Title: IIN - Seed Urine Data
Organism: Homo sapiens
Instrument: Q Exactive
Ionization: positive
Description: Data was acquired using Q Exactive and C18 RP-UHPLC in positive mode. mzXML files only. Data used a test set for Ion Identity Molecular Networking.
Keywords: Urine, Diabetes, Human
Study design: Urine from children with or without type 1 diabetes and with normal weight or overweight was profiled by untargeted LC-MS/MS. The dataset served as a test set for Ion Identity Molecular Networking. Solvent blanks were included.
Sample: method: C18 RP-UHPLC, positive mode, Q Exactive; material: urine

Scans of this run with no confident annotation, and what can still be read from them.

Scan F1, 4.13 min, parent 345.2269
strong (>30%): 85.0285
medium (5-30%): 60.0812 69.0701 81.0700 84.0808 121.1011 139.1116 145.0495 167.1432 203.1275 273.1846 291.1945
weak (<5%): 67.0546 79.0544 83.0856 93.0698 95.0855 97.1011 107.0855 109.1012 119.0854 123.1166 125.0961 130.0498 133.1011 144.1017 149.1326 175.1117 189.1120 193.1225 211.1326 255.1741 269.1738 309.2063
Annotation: C18H33O6+; most likely C18H32O6 as [M+H]+. No structure assigned.
Possible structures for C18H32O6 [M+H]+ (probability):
delta14-10-PhytoF, CCC(O)C=CC1OC(C(O)CCCCCCCC(=O)O)CC1O (0.14)
not listed (0.86)
Peak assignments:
m/z 69.0701 C5H9+
m/z 81.0700 C6H9+
m/z 85.0285 C4H5O2+
m/z 93.0698 C7H9+
m/z 95.0855 C7H11+
m/z 97.1011 C7H13+
m/z 107.0855 C8H11+
m/z 121.1011 C9H13+
m/z 125.0961 C8H13O+
m/z 139.1116 C9H15O+
m/z 145.0495 C6H9O4+
m/z 149.1326 C11H17+
m/z 167.1432 C11H19O+
m/z 203.1275 C10H19O4+
m/z 211.1326 C12H19O3+
m/z 269.1738 C15H25O4+ loss of C3H8O2
m/z 273.1846 C18H25O2+ loss of H8O4
m/z 291.1945 C18H27O3+ loss of 3 H2O

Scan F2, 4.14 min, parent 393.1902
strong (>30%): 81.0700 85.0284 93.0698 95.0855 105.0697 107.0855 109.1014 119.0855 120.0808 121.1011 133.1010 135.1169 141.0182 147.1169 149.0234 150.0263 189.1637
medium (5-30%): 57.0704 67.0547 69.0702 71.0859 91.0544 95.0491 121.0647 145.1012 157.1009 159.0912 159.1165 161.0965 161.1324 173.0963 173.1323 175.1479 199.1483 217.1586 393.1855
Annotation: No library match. Tentative formulas, best first: C21H29O7+ (score 0.82, explains 91%). The first would be C21H28O7 as [M+H]+. If C21H29O7+: assigned ions: 217.1586 C15H21O+, 199.1483 C15H19+, 189.1637 C14H21+, 175.1479 C13H19+, 173.1323 C13H17+, 173.0963 C12H13O+, 161.1324 C12H17+, 161.0965 C11H13O+, 159.1165 C12H15+, 157.1009 C12H13+, 149.0234 C8H5O3+, 147.1169 C11H15+, 145.1012 C11H13+, 141.0182 C6H5O4+, 135.1169 C10H15+, 133.1010 C10H13+, 121.1011 C9H13+, 121.0647 C8H9O+, 119.0855 C9H11+, 109.1014 C8H13+, 107.0855 C8H11+, 105.0697 C8H9+, 95.0855 C7H11+, 95.0491 C6H7O+, 93.0698 C7H9+, 91.0544 C7H7+, 85.0284 C4H5O2+, 81.0700 C6H9+, 71.0859 C5H11+, 69.0702 C5H9+, 67.0547 C5H7+, 57.0704 C4H9+. Precursor loses C6H8O6 to 217.1586.

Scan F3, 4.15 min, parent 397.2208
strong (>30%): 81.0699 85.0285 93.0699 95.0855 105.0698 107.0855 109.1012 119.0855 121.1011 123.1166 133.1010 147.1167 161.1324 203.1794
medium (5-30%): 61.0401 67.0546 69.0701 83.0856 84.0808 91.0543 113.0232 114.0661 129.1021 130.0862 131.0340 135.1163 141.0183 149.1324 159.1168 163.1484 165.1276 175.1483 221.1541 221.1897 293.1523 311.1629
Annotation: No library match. Formula: undetermined. Precursor loses C6H8O6 to 221.1897. Low-mass fragments fit 165.1276 C11H17O+, 163.1484 C12H19+, 161.1324 C12H17+, 159.1168 C12H15+, 149.1324 C11H17+, 147.1167 C11H15+, 141.0183 C6H5O4+, 135.1163 C10H15+, 133.1010 C10H13+, 131.0340 C5H7O4+, 130.0862 C6H12NO2+, 129.1021 C6H13N2O+, 123.1166 C9H15+, 121.1011 C9H13+, 119.0855 C9H11+, 114.0661 C4H8N3O+, 113.0232 C5H5O3+, 109.1012 C8H13+, 107.0855 C8H11+, 105.0698 C8H9+, 95.0855 C7H11+, 93.0699 C7H9+, 91.0543 C7H7+, 85.0285 C4H5O2+, 84.0808 C5H10N+, 83.0856 C6H11+, 81.0699 C6H9+, 69.0701 C5H9+, 67.0546 C5H7+.

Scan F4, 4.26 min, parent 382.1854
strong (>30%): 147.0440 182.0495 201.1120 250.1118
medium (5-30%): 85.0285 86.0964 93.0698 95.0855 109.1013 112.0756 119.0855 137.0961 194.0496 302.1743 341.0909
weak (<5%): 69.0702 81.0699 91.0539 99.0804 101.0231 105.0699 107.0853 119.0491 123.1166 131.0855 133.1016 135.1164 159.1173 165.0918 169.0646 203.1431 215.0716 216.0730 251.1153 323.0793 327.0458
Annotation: C19H28NO7+; most likely C19H24O7 as [M+NH4]+. No structure assigned.
Peak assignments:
m/z 85.0285 C4H5O2+
m/z 91.0539 C7H7+
m/z 93.0698 C7H9+
m/z 95.0855 C7H11+
m/z 109.1013 C8H13+
m/z 119.0855 C9H11+
m/z 137.0961 C9H13O+
m/z 147.0440 C9H7O2+
m/z 201.1120 C10H17O4+
m/z 302.1743 C18H24NO3+ loss of CH4O4

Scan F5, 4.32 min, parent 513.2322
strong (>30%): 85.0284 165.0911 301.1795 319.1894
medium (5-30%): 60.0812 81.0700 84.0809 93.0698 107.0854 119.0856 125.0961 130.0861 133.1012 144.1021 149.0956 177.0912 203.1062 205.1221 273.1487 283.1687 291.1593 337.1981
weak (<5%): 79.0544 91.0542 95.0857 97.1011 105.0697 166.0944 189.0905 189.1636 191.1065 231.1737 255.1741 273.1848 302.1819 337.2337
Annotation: C25H37O11+; most likely C25H36O11 as [M+H]+. No structure assigned.
Peak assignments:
m/z 81.0700 C6H9+
m/z 85.0284 C4H5O2+
m/z 93.0698 C7H9+
m/z 107.0854 C8H11+
m/z 119.0856 C9H11+
m/z 125.0961 C8H13O+
m/z 133.1012 C10H13+
m/z 149.0956 C10H13O+
m/z 165.0911 C10H13O2+
m/z 177.0912 C11H13O2+
m/z 203.1062 C13H15O2+
m/z 205.1221 C13H17O2+
m/z 273.1487 C17H21O3+
m/z 283.1687 C19H23O2+
m/z 291.1593 C17H23O4+
m/z 301.1795 C19H25O3+
m/z 319.1894 C19H27O4+

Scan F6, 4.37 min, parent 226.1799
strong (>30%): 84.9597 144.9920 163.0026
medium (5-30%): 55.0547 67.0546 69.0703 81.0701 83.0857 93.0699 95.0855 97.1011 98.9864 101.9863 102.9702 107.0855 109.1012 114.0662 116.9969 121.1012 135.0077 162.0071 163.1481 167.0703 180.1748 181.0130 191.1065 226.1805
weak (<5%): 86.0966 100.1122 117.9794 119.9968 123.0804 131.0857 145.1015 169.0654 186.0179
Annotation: Composition C13H24NO2+; not identified further. This ion alone may not settle the call. Much of the strong signal is not assigned to this ion.

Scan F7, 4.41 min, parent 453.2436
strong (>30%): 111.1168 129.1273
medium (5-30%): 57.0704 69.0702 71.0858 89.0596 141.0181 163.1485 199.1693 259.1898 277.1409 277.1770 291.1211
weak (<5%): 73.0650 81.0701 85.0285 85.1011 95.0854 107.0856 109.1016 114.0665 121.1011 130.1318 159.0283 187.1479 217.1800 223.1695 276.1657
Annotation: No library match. Formula: undetermined. Low-mass fragments fit 163.1485 C12H19+, 129.1273 C8H17O+, 111.1168 C8H15+, 89.0596 C4H9O2+, 71.0858 C5H11+, 69.0702 C5H9+, 57.0704 C4H9+.

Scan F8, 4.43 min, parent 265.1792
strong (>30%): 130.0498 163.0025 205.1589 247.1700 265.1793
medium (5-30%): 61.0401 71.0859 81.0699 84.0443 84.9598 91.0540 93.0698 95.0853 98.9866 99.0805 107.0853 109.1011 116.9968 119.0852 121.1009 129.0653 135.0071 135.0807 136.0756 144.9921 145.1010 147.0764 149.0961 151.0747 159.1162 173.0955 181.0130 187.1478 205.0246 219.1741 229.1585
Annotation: Composition C16H25O3+; not identified further.
Peak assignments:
m/z 71.0859 C5H11+
m/z 81.0699 C6H9+
m/z 91.0540 C7H7+
m/z 93.0698 C7H9+
m/z 95.0853 C7H11+
m/z 99.0805 C6H11O+
m/z 107.0853 C8H11+
m/z 109.1011 C8H13+
m/z 119.0852 C9H11+
m/z 121.1009 C9H13+
m/z 135.0807 C9H11O+
m/z 145.1010 C11H13+
m/z 149.0961 C10H13O+
m/z 151.0747 C9H11O2+
m/z 159.1162 C12H15+
m/z 187.1478 C14H19+ loss of C2H6O3
m/z 205.1589 C14H21O+ loss of C2H4O2
m/z 219.1741 C15H23O+ loss of CH2O2
m/z 229.1585 C16H21O+ loss of 2 H2O
m/z 247.1700 C16H23O2+ loss of H2O
m/z 265.1793 C16H25O3+ precursor
